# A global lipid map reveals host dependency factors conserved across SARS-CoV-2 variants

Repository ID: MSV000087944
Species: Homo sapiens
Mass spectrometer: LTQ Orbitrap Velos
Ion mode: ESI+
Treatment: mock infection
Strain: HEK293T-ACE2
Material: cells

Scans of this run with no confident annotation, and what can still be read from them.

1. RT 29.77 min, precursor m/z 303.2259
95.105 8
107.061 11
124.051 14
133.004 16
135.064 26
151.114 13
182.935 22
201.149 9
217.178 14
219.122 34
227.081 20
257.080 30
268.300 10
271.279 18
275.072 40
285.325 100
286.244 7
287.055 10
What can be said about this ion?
Tentative composition C13H32N2NaO4+. This ion alone may not settle the call. Much of the strong signal is not assigned to this ion.

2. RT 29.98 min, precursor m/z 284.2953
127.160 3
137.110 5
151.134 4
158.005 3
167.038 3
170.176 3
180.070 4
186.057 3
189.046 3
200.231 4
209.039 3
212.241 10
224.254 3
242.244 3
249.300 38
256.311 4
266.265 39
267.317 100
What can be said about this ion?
Tentative composition C18H38NO+. Much of the strong signal is not assigned to this ion.

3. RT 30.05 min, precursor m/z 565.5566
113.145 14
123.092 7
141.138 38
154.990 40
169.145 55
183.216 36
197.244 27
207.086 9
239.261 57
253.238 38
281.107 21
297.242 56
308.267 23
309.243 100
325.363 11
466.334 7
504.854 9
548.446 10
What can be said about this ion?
Low-mass fragments fit 169.145 C8H17N4+, 141.138 C8H17N2+, 123.092 C7H11N2+. Formula: undetermined. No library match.

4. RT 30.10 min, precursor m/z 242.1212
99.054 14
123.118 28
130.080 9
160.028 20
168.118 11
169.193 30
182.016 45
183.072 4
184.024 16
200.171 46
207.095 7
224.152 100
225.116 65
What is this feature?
Tentative composition C12H20NO2S+. This scan alone may not settle the call. Much of the strong signal is not assigned to this ion.

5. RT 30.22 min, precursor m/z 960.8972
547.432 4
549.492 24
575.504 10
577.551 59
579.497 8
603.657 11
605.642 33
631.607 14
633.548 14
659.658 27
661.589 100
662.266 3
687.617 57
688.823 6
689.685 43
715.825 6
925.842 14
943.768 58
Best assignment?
Tentative composition C61H118NO6+.

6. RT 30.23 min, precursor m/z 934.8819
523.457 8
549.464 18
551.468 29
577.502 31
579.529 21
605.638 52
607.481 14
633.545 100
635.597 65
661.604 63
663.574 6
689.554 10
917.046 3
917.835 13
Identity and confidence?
Ion formula C59H116NO6+; adduct and structure open.

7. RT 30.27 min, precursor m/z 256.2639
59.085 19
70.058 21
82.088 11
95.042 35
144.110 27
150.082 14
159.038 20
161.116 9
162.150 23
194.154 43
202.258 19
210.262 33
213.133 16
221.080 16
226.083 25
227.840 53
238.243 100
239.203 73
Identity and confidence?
Tentative composition C16H34NO+. This scan alone may not settle the call. Much of the strong signal is not assigned to this ion.

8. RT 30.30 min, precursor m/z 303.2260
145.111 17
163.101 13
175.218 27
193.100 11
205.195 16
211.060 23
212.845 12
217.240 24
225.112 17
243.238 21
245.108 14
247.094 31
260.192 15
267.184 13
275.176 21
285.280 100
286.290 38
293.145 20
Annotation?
Tentative composition C13H32N2NaO4+. This ion alone may not settle the call. Much of the strong signal is not assigned to this ion.

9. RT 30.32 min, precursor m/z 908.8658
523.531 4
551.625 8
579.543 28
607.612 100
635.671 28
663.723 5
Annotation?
Ion formula C57H114NO6+; adduct and structure open.

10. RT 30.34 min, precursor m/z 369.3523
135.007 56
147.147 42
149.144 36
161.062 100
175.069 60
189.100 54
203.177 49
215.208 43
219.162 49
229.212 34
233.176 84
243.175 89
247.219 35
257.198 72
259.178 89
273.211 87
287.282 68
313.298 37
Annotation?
Ion formula C27H45+; adduct and structure open. This scan alone may not settle the call. Much of the strong signal is not assigned to this ion.

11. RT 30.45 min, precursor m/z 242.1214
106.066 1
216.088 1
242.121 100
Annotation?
Tentative composition C12H20NO2S+. This scan alone may not settle the call.

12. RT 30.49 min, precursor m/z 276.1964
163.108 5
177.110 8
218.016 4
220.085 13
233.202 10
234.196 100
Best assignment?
Ion formula C17H26NO2+; adduct and structure open. This scan alone may not settle the call.

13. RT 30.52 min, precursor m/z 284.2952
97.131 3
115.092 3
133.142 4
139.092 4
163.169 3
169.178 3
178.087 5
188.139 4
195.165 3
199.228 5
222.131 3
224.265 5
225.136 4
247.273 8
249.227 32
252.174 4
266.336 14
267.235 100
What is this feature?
Tentative composition C18H38NO+. Much of the strong signal is not assigned to this ion.

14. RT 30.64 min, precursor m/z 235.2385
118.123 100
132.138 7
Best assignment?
Tentative composition C12H31N2O2+. Estimated probability 0.71.
Annotated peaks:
118.123: C6H16NO+
132.138: C7H18NO+

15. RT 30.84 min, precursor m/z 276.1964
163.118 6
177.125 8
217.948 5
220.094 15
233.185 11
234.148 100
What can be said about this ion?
Tentative composition C17H26NO2+.
